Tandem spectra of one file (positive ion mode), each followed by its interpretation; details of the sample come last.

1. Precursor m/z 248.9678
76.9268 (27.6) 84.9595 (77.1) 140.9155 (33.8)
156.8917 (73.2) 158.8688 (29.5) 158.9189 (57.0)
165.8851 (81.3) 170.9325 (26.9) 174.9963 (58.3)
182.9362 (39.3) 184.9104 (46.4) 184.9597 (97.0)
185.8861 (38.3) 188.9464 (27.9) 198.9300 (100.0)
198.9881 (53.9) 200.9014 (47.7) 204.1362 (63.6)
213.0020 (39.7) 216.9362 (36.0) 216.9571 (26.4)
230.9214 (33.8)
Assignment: Reads as inorganic or metal-containing ion. Estimated probability 0.65. Retention time: 18.5 min.

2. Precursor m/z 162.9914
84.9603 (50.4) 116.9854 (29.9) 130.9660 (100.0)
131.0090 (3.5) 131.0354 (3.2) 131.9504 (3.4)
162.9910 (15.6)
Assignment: Reads as inorganic or metal-containing ion. Estimated probability 0.80. Retention time: 18.5 min.

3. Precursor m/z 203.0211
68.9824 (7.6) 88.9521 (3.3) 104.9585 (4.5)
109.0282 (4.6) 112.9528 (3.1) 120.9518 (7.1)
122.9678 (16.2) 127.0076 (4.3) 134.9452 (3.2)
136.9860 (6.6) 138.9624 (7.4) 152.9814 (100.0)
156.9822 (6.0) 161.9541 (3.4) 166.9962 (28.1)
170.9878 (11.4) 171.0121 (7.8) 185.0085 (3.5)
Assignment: Reads as inorganic or metal-containing ion. Estimated probability 0.80. Retention time: 18.5 min.

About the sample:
Sample origin: Mus musculus
Acquired on: 6545 Q-TOF LC/MS
Study design: Bronchoalveolar lavage fluid from mice with or without induced acute respiratory distress syndrome was analysed by untargeted metabolomics. ARDS mice were treated with engineered extracellular vesicles carrying IL-10 or IL-4, and compared with sham-treated and LPS-only mice and with healthy controls.
Run details: extract: chloroform-methanol-water (1:3:1); latitude and longitude as deposited: 40.00 N, 83.02 W; material: bronchoalveolar lavage fluid; health: ARDS (acute respiratory distress syndrome); treatment: sham
Title: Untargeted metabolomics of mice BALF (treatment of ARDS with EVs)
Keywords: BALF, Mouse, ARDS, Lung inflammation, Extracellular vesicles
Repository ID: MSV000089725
